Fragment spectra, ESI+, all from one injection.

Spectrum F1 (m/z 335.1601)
- mz[70.066]=5 "C4H8N+"
- mz[74.097]=7 "C4H12N+"
- mz[83.050]=6 "C5H7O+"
- mz[84.045]=5 "C4H6NO+"
- mz[143.086]=7 "C11H11+"
- mz[145.101]=6 "C11H13+"
- mz[155.086]=5 "C12H11+"
- mz[157.101]=5 "C12H13+"
- mz[171.118]=5 "C13H15+"
- mz[173.096]=6 "C12H13O+"
- mz[185.096]=6 "C13H13O+"
- mz[187.076]=6 "C12H11O2+"
- mz[201.091]=9 "C13H13O2+"
- mz[219.843]=5
- mz[229.089]=5
- mz[247.101]=5
- mz[261.116]=6
- mz[271.103]=7
- mz[271.136]=5
- mz[275.102]=8
- mz[275.139]=10 "C15H19N2O3+ (loss of C2H4O2)"
- mz[289.116]=10
- mz[289.151]=6
- mz[303.097]=14
- mz[303.135]=27 "C16H19N2O4+ (loss of CH4O)"
- mz[317.111]=12
- mz[317.149]=21
- mz[335.161]=100 "precursor"
Best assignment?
Tentative composition C17H23N2O5+. This spectrum alone may not be enough to confirm it. Retention 2.8 min.

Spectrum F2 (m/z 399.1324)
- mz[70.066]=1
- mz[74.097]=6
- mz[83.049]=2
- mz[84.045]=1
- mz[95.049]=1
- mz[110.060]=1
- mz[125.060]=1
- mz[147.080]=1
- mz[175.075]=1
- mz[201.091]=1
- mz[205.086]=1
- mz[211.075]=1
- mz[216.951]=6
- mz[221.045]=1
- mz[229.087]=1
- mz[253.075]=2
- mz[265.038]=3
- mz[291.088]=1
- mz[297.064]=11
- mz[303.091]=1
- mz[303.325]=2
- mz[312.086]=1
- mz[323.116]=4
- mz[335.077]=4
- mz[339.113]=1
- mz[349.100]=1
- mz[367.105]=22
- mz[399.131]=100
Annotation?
Neutral losses: C6H10O4 to 253.075. By mass alone: 125.060 C7H9O2+, 110.060 C6H8NO+, 83.049 C5H7O+. No confident formula. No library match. Retention 2.8 min.

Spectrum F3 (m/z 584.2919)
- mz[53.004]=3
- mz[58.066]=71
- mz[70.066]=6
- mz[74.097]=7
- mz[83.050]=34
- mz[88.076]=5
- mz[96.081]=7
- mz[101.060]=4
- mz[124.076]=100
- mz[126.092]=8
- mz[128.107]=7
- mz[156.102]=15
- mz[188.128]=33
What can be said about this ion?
By mass alone: 156.102 C8H14NO2+, 128.107 C7H14NO+, 126.092 C7H12NO+, 124.076 C7H10NO+, 96.081 C6H10N+, 88.076 C4H10NO+, 74.097 C4H12N+, 70.066 C4H8N+. No confident formula. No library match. Retention 2.8 min.

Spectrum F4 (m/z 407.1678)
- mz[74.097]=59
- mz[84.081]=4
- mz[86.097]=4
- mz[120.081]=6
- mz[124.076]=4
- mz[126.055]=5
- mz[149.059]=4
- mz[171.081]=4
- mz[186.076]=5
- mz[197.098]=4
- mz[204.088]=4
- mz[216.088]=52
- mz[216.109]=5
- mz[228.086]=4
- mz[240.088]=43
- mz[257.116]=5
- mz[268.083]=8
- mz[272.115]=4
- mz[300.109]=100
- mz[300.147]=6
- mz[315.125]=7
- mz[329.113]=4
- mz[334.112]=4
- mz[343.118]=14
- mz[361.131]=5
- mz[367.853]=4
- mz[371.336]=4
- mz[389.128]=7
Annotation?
By mass alone: 126.055 C6H8NO2+, 120.081 C8H10N+. No confident formula. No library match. Retention 2.8 min.

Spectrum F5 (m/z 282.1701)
- mz[74.097]=14 "C4H12N+"
- mz[88.040]=12 "C3H6NO2+"
- mz[89.060]=94
- mz[124.076]=11 "C7H10NO+"
- mz[133.086]=27
- mz[142.086]=9 "C7H12NO2+"
- mz[162.091]=9 "C10H12NO+"
- mz[176.070]=9
- mz[176.108]=16 "C11H14NO+"
- mz[177.112]=10
- mz[180.066]=13 "C9H10NO3+"
- mz[190.087]=14
- mz[194.081]=9 "C10H12NO3+ (loss of C5H12O)"
- mz[194.117]=9
- mz[204.101]=11
- mz[208.133]=13 "C12H18NO2+ (loss of C3H6O2)"
- mz[218.082]=9
- mz[219.904]=17
- mz[222.076]=11
- mz[222.112]=23
- mz[222.150]=13 "C13H20NO2+ (loss of C2H4O2)"
- mz[236.165]=13 "C14H22NO2+ (loss of CH2O2)"
- mz[250.075]=9
- mz[250.108]=45
- mz[264.088]=20
- mz[264.124]=22
- mz[264.196]=14
- mz[282.171]=100 "precursor"
Identity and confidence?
C15H24NO4+; most likely C15H23NO4 as [M+H]+. No structure assigned. Retention 2.8 min.

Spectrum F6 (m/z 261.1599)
- mz[99.045]=13 "C5H7O2+"
- mz[100.048]=8
- mz[201.139]=31 "C13H17N2+ (loss of C2H4O2)"
- mz[229.134]=100 "C14H17N2O+ (loss of CH4O)"
- mz[244.096]=6
- mz[261.159]=74 "precursor"
What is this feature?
Tentative composition C15H21N2O2+. Retention 2.8 min.

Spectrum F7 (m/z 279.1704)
- mz[72.081]=100 "C4H10N+"
- mz[173.096]=3
- mz[218.805]=3
- mz[247.109]=9
- mz[247.143]=5
- mz[251.140]=3
- mz[260.952]=4
- mz[261.124]=10
- mz[261.161]=3
- mz[279.171]=19 "precursor"
Identity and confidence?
C15H23N2O3+; most likely C15H22N2O3 as [M+H]+. No structure assigned. Retention 2.8 min.

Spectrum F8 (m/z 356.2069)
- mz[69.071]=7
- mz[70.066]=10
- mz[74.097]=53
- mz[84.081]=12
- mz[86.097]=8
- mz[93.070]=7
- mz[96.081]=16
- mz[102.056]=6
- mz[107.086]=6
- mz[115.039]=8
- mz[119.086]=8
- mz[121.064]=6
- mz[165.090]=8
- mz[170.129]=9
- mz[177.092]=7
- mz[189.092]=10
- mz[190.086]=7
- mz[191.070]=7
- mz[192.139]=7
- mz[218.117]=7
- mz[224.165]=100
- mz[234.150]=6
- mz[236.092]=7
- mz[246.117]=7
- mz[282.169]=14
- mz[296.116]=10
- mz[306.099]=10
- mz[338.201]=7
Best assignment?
Neutral losses: C5H8O4 to 224.165. Formula candidates: C18H30NO6+ (55% of fragment height). If C18H30NO6+: assigned ions: 234.150 C14H20NO2+, 224.165 C13H22NO2+, 192.139 C12H18NO+, 191.070 C11H11O3+, 190.086 C11H12NO2+, 189.092 C12H13O2+, 177.092 C11H13O2+, 119.086 C9H11+, 115.039 C5H7O3+, 107.086 C8H11+, 93.070 C7H9+, 69.071 C5H9+. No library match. Retention 2.8 min.

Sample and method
Source given for the study: environmental samples
Instrument: Q Exactive HF
Preparation in this study: Seawater extracted on PPL solid phase cartridges; algal tissue extracts; LC-MS/MS on Q Exactive HF.
Study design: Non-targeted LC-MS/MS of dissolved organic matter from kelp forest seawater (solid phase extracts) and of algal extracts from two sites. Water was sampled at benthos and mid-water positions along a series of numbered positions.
Setting: kelp forest site 1
Material: seawater dissolved organic matter
Water position: Benthos
Extract: PPL solid phase extraction
Dataset: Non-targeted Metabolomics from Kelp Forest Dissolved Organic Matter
